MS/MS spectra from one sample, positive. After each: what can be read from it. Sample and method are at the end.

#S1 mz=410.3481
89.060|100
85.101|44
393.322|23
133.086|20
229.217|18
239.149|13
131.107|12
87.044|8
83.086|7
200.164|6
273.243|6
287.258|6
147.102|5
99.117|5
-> [M+NH4]+ of C21H44O6; a weak lead is 2-[2-[2-[2-(2-undecoxyethoxy)ethoxy]ethoxy]ethoxy]ethanol, CCCCCCCCCCCOCCOCCOCCOCCOCCO or something close to it. Likely class: Organooxygen compounds. (p = 0.51). Observed at 10.6 min.
Fragment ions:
m/z 393.322 C21H45O6+ (NH3 lost)
m/z 239.149 C10H23O6+
m/z 200.164 C11H22NO2+
m/z 147.102 C7H15O3+
m/z 131.107 C7H15O2+
m/z 99.117 C7H15+
m/z 87.044 C4H7O2+
m/z 85.101 C6H13+
m/z 83.086 C6H11+

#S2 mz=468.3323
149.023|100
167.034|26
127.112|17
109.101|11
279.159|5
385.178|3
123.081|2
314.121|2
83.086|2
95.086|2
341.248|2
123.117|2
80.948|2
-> Tentative composition C26H46NO6+. (p = 0.69). Observed at 10.5 min.
Fragment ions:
m/z 279.159 C16H23O4+
m/z 167.034 C8H7O4+
m/z 149.023 C8H5O3+
m/z 127.112 C8H15O+
m/z 109.101 C8H13+

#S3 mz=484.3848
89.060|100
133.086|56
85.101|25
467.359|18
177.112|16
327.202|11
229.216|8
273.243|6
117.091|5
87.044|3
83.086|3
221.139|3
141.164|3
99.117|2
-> [M+NH4]+ of C24H50O8; a weak lead is CCCCCCCCCCOCCOCCOCCOCCOCCOCCOCCO or something close to it. Likely class: Organooxygen compounds. (p = 0.66). Observed at 10.4 min.
Fragment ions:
m/z 467.359 C24H51O8+ (NH3 lost)
m/z 327.202 C14H31O8+
m/z 229.216 C14H29O2+
m/z 177.112 C8H17O4+
m/z 133.086 C6H13O3+
m/z 117.091 C6H13O2+
m/z 89.060 C4H9O2+
m/z 85.101 C6H13+
Ranked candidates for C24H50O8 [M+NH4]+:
CCCCCCCCCCOCCOCCOCCOCCOCCOCCOCCO (0.66)
other (0.34)

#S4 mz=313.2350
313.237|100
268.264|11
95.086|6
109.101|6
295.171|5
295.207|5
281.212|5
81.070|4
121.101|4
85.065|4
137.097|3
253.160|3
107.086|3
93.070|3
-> Likely formula C16H34O4 ([M+Na]+, ion C16H34NaO4+). This ion alone may not settle the call. (p = 0.93). Observed at 10.5 min.
Fragment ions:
m/z 313.237 C16H34NaO4+ (precursor)
m/z 137.097 C9H13O+
m/z 121.101 C9H13+
m/z 109.101 C8H13+
m/z 107.086 C8H11+
m/z 95.086 C7H11+
m/z 93.070 C7H9+
m/z 85.065 C5H9O+
m/z 81.070 C6H9+

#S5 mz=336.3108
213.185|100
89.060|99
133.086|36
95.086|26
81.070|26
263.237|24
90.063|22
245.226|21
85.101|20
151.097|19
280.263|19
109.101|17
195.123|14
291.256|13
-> Likely formula C18H38O4 ([M+NH4]+, ion C18H42NO4+). (p = 0.76). Observed at 10.5 min.
Fragment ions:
m/z 151.097 C6H15O4+
m/z 109.101 C8H13+
m/z 95.086 C7H11+
m/z 85.101 C6H13+
m/z 81.070 C6H9+

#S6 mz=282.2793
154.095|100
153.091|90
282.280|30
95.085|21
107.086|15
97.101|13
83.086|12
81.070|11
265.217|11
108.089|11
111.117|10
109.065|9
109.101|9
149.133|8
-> Ion formula C18H36NO+; adduct and structure open. This scan alone may not settle the call. Much of the strong signal is not assigned to this ion. Observed at 10.5 min.

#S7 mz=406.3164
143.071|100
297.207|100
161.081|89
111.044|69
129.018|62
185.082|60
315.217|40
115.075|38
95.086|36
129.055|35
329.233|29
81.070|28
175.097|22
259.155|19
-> Likely formula C21H40O6 ([M+NH4]+, ion C21H44NO6+). Likely class: Fatty Acyls. This scan alone may not settle the call. (p = 0.92). Observed at 10.6 min.
Fragment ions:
m/z 329.233 C18H33O5+ (C3H11NO lost)
m/z 185.082 C9H13O4+
m/z 175.097 C8H15O4+
m/z 161.081 C7H13O4+
m/z 143.071 C7H11O3+
m/z 129.055 C6H9O3+
m/z 129.018 C5H5O4+
m/z 115.075 C6H11O2+
m/z 111.044 C6H7O2+
m/z 95.086 C7H11+
m/z 81.070 C6H9+
Ranked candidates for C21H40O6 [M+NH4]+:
CCCCOCCOCCOC(=O)CCCCCCCCCCCC(=O)O (in silico) (0.15)
other (0.85)

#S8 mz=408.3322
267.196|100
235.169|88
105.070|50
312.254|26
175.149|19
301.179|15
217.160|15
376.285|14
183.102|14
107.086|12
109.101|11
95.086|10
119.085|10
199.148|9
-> Tentative composition C21H46NO6+. The call may need more than this one scan. Much of the strong signal is not assigned to this ion. Observed at 10.6 min.

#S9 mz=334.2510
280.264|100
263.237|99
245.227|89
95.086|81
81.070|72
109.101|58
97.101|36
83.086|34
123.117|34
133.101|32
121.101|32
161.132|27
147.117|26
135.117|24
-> Fragments with one fitting formula: 161.132 C12H17+, 147.117 C11H15+, 135.117 C10H15+, 133.101 C10H13+, 123.117 C9H15+, 121.101 C9H13+, 109.101 C8H13+, 97.101 C7H13+, 95.086 C7H11+, 83.086 C6H11+, 81.070 C6H9+. Observed at 10.5 min.

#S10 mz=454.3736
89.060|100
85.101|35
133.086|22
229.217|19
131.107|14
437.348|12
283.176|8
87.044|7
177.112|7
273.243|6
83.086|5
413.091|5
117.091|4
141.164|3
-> [M+NH4]+ of C23H48O7; a weak lead is CCCCCCCCCCCOCCOCCOCCOCCOCCOCCO or something close to it. Likely class: Organooxygen compounds. (p = 0.51). Observed at 10.6 min.
Fragment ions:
m/z 437.348 C23H49O7+ (NH3 lost)
m/z 283.176 C12H27O7+
m/z 229.217 C14H29O2+
m/z 177.112 C8H17O4+
m/z 133.086 C6H13O3+
m/z 131.107 C7H15O2+
m/z 89.060 C4H9O2+
m/z 87.044 C4H7O2+
m/z 85.101 C6H13+
m/z 83.086 C6H11+

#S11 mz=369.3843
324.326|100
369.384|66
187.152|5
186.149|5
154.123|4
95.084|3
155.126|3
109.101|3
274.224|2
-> [M+H]+ of C23H48N2O; a weak lead is Stearamidopropyl dimethylamine, CCCCCCCCCCCCCCCCCC(=O)NCCCN(C)C or something close to it. Likely class: Fatty Acyls. This scan alone may not settle the call. (p = 0.69). Observed at 10.4 min.
Fragment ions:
m/z 369.384 C23H49N2O+ (precursor)
m/z 324.326 C21H42NO+ (C2H7N lost)
Ranked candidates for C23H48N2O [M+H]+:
Stearamidopropyl dimethylamine, CCCCCCCCCCCCCCCCCC(=O)NCCCN(C)C (0.69)
other (0.31)

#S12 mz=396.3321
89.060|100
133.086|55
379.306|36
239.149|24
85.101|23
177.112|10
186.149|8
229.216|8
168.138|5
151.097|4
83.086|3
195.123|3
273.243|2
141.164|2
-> [M+NH4]+ of C20H42O6; a weak lead is 2-[2-[2-[2-(2-decoxyethoxy)ethoxy]ethoxy]ethoxy]ethanol, CCCCCCCCCCOCCOCCOCCOCCOCCO or something close to it. (p = 0.51). Observed at 10.4 min.
Fragment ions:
m/z 379.306 C20H43O6+ (NH3 lost)
m/z 239.149 C10H23O6+
m/z 186.149 C10H20NO2+
m/z 177.112 C8H17O4+
m/z 168.138 C10H18NO+
m/z 133.086 C6H13O3+
m/z 89.060 C4H9O2+
m/z 85.101 C6H13+
Ranked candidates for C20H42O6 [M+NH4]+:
2-[2-[2-[2-(2-decoxyethoxy)ethoxy]ethoxy]ethoxy]ethanol, CCCCCCCCCCOCCOCCOCCOCCOCCO (0.51)
CCCCC(C)CCCCOCCOCCOCCOCCOCCO (0.06)
CCCCCCC(C)CCOCCOCCOCCOCCOCCO (0.05)
CC(C)CCCCCCCOCCOCCOCCOCCOCCO (0.04)
CCCCCC(C)CCCOCCOCCOCCOCCOCCO (0.04)
other (0.30)

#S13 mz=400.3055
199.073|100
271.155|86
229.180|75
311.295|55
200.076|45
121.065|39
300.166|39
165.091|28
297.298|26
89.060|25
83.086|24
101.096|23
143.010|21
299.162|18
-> Likely formula C22H38O5 ([M+NH4]+, ion C22H42NO5+). (p = 0.95). Observed at 10.5 min.
Fragment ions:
m/z 311.295 C20H39O2+ (C2H3NO3 lost)
m/z 271.155 C14H23O5+
m/z 229.180 C13H25O3+
m/z 165.091 C10H13O2+
m/z 121.065 C8H9O+
m/z 101.096 C6H13O+
m/z 83.086 C6H11+
Ranked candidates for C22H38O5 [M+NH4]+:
Triton X-45(n=4), CC(C)(C)CC(C)(C)c1ccc(OCCOCCOCCOCCO)cc1 (0.11)
other (0.89)

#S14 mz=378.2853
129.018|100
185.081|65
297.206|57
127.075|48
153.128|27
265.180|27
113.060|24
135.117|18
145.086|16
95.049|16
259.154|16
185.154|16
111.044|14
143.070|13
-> Likely formula C19H36O6 ([M+NH4]+, ion C19H40NO6+). (p = 0.73). Observed at 10.6 min.
Fragment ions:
m/z 297.206 C17H29O4+ (C2H11NO2 lost)
m/z 265.180 C16H25O3+
m/z 185.154 C11H21O2+
m/z 185.081 C9H13O4+
m/z 153.128 C10H17O+
m/z 145.086 C7H13O3+
m/z 143.070 C7H11O3+
m/z 135.117 C10H15+
m/z 129.018 C5H5O4+
m/z 127.075 C7H11O2+
m/z 113.060 C6H9O2+
m/z 111.044 C6H7O2+
m/z 95.049 C6H7O+

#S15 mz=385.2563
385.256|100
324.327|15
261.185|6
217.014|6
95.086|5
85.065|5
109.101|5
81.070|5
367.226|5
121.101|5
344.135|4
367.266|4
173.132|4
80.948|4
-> Tentative composition C19H38NaO6+. This ion alone may not settle the call. Observed at 10.6 min.

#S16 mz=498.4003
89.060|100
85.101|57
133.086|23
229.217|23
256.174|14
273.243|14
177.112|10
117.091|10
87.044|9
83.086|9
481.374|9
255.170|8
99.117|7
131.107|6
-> [M+NH4]+ of C25H52O8; a weak lead is CCCCCCCCCCCOCCOCCOCCOCCOCCOCCOCCO or something close to it. Likely class: Organooxygen compounds. (p = 0.51). Observed at 10.6 min.
Fragment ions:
m/z 481.374 C25H53O8+ (NH3 lost)
m/z 273.243 C16H33O3+
m/z 229.217 C14H29O2+
m/z 177.112 C8H17O4+
m/z 133.086 C6H13O3+
m/z 131.107 C7H15O2+
m/z 117.091 C6H13O2+
m/z 99.117 C7H15+
m/z 89.060 C4H9O2+
m/z 87.044 C4H7O2+
m/z 85.101 C6H13+
m/z 83.086 C6H11+

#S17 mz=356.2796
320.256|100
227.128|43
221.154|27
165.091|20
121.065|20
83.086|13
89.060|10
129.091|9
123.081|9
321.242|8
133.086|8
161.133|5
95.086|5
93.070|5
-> Ion formula C20H38NO4+; adduct and structure open. This scan alone may not settle the call. Observed at 10.5 min.

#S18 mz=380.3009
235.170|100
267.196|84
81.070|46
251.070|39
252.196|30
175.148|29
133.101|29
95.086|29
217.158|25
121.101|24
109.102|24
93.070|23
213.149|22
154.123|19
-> Likely formula C19H38O6 ([M+NH4]+, ion C19H42NO6+). This scan alone may not settle the call. (p = 0.71). Observed at 10.5 min.
Fragment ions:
m/z 267.196 C16H27O3+
m/z 175.148 C13H19+
m/z 154.123 C9H16NO+
m/z 133.101 C10H13+
m/z 121.101 C9H13+
m/z 109.102 C8H13+
m/z 95.086 C7H11+
m/z 93.070 C7H9+
m/z 81.070 C6H9+

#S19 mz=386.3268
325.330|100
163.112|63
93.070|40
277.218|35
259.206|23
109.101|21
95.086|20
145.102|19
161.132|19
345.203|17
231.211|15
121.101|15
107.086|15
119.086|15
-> Tentative composition C22H44NO4+. (p = 0.53). Observed at 10.3 min.
Fragment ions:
m/z 163.112 C11H15O+
m/z 161.132 C12H17+
m/z 145.102 C11H13+
m/z 121.101 C9H13+
m/z 119.086 C9H11+
m/z 109.101 C8H13+
m/z 107.086 C8H11+
m/z 95.086 C7H11+
m/z 93.070 C7H9+

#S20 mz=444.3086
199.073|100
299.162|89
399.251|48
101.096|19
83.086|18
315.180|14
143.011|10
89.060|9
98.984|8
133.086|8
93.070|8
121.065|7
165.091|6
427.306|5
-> Likely formula C20H43O7P ([M+NH4]+, ion C20H47NO7P+). (p = 0.82). Observed at 10.5 min.
Fragment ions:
m/z 399.251 C18H40O7P+ (C2H7N lost)
m/z 299.162 C12H28O6P+
m/z 199.073 C6H16O5P+
m/z 165.091 C10H13O2+
m/z 143.011 C2H8O5P+
m/z 133.086 C6H13O3+
m/z 121.065 C8H9O+
m/z 101.096 C6H13O+
m/z 98.984 H4O4P+
m/z 93.070 C7H9+
m/z 89.060 C4H9O2+
m/z 83.086 C6H11+
Ranked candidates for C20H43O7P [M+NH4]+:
CCCCCCOCCOP(=O)(OCCOCCCC)OCCOCCCC (in silico) (0.10)
other (0.90)

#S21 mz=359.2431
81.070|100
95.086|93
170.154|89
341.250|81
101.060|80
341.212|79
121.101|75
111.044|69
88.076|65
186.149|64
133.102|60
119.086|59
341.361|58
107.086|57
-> Likely formula C19H34O6 ([M+H]+, ion C19H35O6+). Likely class: Fatty Acyls. This scan alone may not settle the call. (p = 0.91). Observed at 10.4 min.
Fragment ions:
m/z 133.102 C10H13+
m/z 121.101 C9H13+
m/z 119.086 C9H11+
m/z 111.044 C6H7O2+
m/z 107.086 C8H11+
m/z 101.060 C5H9O2+
m/z 95.086 C7H11+
m/z 81.070 C6H9+

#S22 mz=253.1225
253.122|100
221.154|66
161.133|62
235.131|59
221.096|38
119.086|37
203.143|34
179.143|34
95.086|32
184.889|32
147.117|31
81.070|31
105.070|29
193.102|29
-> Ion formula C17H17O2+; adduct and structure open. This scan alone may not settle the call. Observed at 10.4 min.

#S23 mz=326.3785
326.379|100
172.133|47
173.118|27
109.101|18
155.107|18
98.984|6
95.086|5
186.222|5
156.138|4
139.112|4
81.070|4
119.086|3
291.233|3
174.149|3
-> Tentative composition C22H48N+. The call may need more than this one scan. Observed at 10.3 min.

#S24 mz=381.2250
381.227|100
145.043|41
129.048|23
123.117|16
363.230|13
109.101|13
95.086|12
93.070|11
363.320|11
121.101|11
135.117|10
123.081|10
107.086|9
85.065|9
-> Likely formula C19H34O6 ([M+Na]+, ion C19H34NaO6+). Likely class: Fatty Acyls. This ion alone may not settle the call. (p = 0.91). Observed at 10.4 min.
Fragment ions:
m/z 381.227 C19H34NaO6+ (precursor)
m/z 135.117 C10H15+
m/z 123.117 C9H15+
m/z 123.081 C8H11O+
m/z 121.101 C9H13+
m/z 109.101 C8H13+
m/z 107.086 C8H11+
m/z 95.086 C7H11+
m/z 93.070 C7H9+
m/z 85.065 C5H9O+

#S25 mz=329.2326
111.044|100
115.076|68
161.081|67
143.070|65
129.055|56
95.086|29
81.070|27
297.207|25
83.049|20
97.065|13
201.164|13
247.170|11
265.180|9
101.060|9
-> Likely formula C18H32O5 ([M+H]+, ion C18H33O5+). (p = 0.85). Observed at 10.7 min.
Fragment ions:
m/z 297.207 C17H29O4+ (CH4O lost)
m/z 265.180 C16H25O3+ (C2H8O2 lost)
m/z 247.170 C16H23O2+ (C2H10O3 lost)
m/z 201.164 C15H21+
m/z 161.081 C7H13O4+
m/z 143.070 C7H11O3+
m/z 129.055 C6H9O3+
m/z 115.076 C6H11O2+
m/z 111.044 C6H7O2+
m/z 101.060 C5H9O2+
m/z 97.065 C6H9O+
m/z 95.086 C7H11+
m/z 83.049 C5H7O+
m/z 81.070 C6H9+

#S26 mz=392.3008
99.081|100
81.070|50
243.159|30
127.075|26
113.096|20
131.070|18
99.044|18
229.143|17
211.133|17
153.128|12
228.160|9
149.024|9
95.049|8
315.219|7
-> Likely formula C20H38O6 ([M+NH4]+, ion C20H42NO6+). This scan alone may not settle the call. (p = 0.82). Observed at 10.5 min.
Fragment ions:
m/z 211.133 C12H19O3+
m/z 153.128 C10H17O+
m/z 131.070 C6H11O3+
m/z 127.075 C7H11O2+
m/z 113.096 C7H13O+
m/z 99.081 C6H11O+
m/z 99.044 C5H7O2+
m/z 95.049 C6H7O+
m/z 81.070 C6H9+

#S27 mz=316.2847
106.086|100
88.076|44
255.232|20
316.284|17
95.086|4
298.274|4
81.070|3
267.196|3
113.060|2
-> [M+H]+ of C18H37NO3; a weak lead is N,N-bis(2-hydroxyethyl)tetradecanamide, CCCCCCCCCCCCCC(=O)N(CCO)CCO or something close to it. (p = 0.55). Observed at 10.4 min.
Fragment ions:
m/z 316.284 C18H38NO3+ (precursor)
m/z 255.232 C16H31O2+ (C2H7NO lost)
m/z 106.086 C4H12NO2+
m/z 88.076 C4H10NO+
Ranked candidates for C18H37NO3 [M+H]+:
N,N-bis(2-hydroxyethyl)tetradecanamide, CCCCCCCCCCCCCC(=O)N(CCO)CCO (0.55)
other (0.45)

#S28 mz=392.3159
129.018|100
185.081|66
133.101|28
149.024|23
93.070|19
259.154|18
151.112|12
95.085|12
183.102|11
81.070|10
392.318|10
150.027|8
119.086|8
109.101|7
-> Fragments with one fitting formula: 151.112 C10H15O+, 133.101 C10H13+, 129.018 C5H5O4+, 119.086 C9H11+, 109.101 C8H13+, 95.085 C7H11+, 93.070 C7H9+, 81.070 C6H9+. Observed at 10.6 min.

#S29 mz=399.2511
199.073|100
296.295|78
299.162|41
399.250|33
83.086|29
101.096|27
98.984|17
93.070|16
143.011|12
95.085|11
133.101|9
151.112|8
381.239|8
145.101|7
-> [M+H]+ of C18H39O7P, probably Tri(butoxyethyl)phosphate, CCCCOCCOP(=O)(OCCOCCCC)OCCOCCCC. Likely class: Organic phosphoric acids and derivatives. (p = 0.90). Observed at 10.6 min.
Fragment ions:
m/z 399.250 C18H40O7P+ (precursor)
m/z 381.239 C18H38O6P+ (H2O lost)
m/z 299.162 C12H28O6P+
m/z 199.073 C6H16O5P+
m/z 151.112 C10H15O+
m/z 145.101 C11H13+
m/z 143.011 C2H8O5P+
m/z 133.101 C10H13+
m/z 101.096 C6H13O+
m/z 98.984 H4O4P+
m/z 95.085 C7H11+
m/z 93.070 C7H9+
m/z 83.086 C6H11+
Ranked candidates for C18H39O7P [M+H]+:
Tri(butoxyethyl)phosphate, CCCCOCCOP(=O)(OCCOCCCC)OCCOCCCC (0.90)
other (0.10)

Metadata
Source given for the study: environmental samples
Instrument: Q Exactive
Material: reef water dissolved organic matter
Setting: coral reef
Data set: Moorea2021 Diel PearlJam Recharge
Repository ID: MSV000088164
